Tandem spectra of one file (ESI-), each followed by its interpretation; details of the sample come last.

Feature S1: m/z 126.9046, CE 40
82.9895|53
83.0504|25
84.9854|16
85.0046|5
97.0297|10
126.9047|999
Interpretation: No formula scored well. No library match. Eluted at 510 s.

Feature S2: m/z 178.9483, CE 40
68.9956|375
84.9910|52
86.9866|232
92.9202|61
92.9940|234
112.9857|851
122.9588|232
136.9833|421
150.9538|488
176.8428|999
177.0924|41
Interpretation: Reads as inorganic or metal-containing ion. The spectrum may be mixed. Eluted at 501 s.

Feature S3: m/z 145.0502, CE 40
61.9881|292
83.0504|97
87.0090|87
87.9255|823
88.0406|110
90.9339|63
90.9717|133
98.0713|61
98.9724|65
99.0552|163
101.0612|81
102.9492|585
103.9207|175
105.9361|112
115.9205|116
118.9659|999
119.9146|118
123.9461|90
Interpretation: The ion is C6H9O4-. Some main peaks are unassigned, so the spectrum may be mixed. The spectrum may be mixed. Eluted at 502 s.

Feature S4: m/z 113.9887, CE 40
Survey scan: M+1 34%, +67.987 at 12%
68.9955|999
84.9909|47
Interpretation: [M-H]- of C2HF3O2, probably Trifluoroacetic acid, O=C(O)C(F)(F)F. Likely class: Carboxylic acids and derivatives. What was isolated is the M+1 isotope of that ion. Eluted at 505 s.

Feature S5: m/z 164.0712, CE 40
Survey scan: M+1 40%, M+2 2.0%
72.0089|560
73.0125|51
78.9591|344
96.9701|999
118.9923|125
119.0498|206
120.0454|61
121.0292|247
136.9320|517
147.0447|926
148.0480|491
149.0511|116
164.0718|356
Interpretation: Precursor loses NH3 to 147.0447, CH3NO to 119.0498. No formula scored well. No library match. Eluted at 505 s.

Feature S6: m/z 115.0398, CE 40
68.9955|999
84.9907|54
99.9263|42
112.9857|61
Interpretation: Best ion formula, uncertain: C5H7O3-. Some main peaks are unassigned, so the spectrum may be mixed. The spectrum may be mixed. Eluted at 503 s.

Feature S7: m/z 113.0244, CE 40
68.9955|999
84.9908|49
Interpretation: Best ion formula, uncertain: C5H5O3-. Some main peaks are unassigned, so the spectrum may be mixed. The spectrum may be mixed. Eluted at 504 s.

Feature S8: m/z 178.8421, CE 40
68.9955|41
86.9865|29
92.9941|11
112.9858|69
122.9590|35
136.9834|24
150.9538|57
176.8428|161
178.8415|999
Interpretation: Reads as inorganic or metal-containing ion. Eluted at 508 s.

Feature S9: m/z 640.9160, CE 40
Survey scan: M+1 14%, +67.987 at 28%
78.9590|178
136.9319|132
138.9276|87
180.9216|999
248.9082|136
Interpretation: Reads as inorganic or metal-containing ion. Eluted at 505 s.

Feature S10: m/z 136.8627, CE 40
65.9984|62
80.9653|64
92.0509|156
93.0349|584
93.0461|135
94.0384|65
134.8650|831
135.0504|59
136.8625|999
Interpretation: No formula scored well. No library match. The spectrum may be mixed. Eluted at 510 s.

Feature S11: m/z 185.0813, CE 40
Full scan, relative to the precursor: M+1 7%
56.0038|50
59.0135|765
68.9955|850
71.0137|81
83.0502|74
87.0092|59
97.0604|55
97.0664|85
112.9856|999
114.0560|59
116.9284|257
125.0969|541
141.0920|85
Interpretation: No formula scored well. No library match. Eluted at 504 s.

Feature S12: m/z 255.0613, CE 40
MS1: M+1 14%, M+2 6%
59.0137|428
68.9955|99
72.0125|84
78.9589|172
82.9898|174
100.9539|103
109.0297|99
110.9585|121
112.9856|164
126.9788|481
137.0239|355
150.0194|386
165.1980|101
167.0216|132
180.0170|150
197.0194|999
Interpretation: Likely formula C10H12N2O6 ([M-H]-, ion C10H11N2O6-). Eluted at 500 s.
Peak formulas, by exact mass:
59.0137: C2H3O2-
109.0297: C6H5O2-
137.0239: C7H5O3-
150.0194: C7H4NO3-
167.0216: C7H5NO4-•
180.0170: C7H4N2O4-•
197.0194: C7H5N2O5- loss of C3H6O
Chance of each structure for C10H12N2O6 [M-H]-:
10% CC(C)(O)Cc1cc([N+](=O)[O-])c(O)c([N+](=O)[O-])c1 (in silico)
90% none of these

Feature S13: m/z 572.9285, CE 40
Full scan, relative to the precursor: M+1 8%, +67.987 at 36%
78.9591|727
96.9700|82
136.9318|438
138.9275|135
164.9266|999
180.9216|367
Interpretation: Reads as inorganic or metal-containing ion. Eluted at 505 s.

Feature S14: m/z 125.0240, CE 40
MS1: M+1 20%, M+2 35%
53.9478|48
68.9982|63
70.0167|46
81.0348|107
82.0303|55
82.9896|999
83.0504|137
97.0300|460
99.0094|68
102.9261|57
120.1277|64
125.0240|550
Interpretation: Precursor loses CO to 97.0300, CO2 to 81.0348. No formula scored well. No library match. Eluted at 509 s.

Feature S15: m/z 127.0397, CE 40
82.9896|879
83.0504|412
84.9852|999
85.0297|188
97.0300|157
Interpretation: Best ion formula, uncertain: C6H7O3-. The spectrum may be mixed. Eluted at 503 s.

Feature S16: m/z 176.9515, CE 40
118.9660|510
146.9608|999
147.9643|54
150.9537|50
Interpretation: Reads as inorganic or metal-containing ion. The spectrum may be mixed. Eluted at 509 s.

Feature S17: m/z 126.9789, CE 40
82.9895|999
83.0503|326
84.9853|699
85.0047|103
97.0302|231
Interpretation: Precursor loses CO2 to 82.9895. No formula scored well. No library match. The spectrum may be mixed. Eluted at 500 s.

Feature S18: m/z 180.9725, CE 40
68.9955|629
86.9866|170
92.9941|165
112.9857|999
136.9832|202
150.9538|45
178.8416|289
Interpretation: [M-H+HCOONa]- of C2HF3O2, probably Trifluoroacetic acid, O=C(O)C(F)(F)F. Likely class: Carboxylic acids and derivatives. This ion alone may not settle the call. The spectrum may be mixed. Eluted at 507 s.
Peak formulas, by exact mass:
68.9955: CF3-
86.9866: CHFNaO2- loss of C2F2O2
112.9857: C2F3O2- loss of CHNaO2
136.9832: C2HF3NaO2- loss of CO2

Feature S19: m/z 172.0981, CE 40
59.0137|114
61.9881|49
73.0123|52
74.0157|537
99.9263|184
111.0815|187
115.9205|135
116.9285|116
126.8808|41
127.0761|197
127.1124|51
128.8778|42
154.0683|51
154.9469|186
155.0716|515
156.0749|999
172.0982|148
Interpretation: Precursor loses NH3 to 155.0716, CH3NO to 127.0761. No formula scored well. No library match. Eluted at 507 s.

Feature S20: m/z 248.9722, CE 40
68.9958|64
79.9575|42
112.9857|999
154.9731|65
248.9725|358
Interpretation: Reads as inorganic or metal-containing ion. This scan alone may not settle the call. The spectrum may be mixed. Eluted at 510 s.

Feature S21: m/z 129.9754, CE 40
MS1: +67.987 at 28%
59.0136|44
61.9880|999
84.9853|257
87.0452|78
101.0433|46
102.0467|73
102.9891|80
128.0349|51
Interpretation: No formula scored well. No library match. Eluted at 510 s.

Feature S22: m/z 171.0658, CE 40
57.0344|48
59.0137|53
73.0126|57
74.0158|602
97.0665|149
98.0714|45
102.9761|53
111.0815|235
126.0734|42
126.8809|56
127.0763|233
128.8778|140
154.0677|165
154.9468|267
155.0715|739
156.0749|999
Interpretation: Best ion formula, uncertain: C8H11O4-. The spectrum may be mixed. Eluted at 503 s.

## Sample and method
Species: Caenorhabditis elegans
Fraction: 4-4.5 min
Method: negative mode
Treatment: heat shock
Run details: fractionation: fraction 4-4.5 min
Title: Heatshock response of C. elegans using IROA (II)
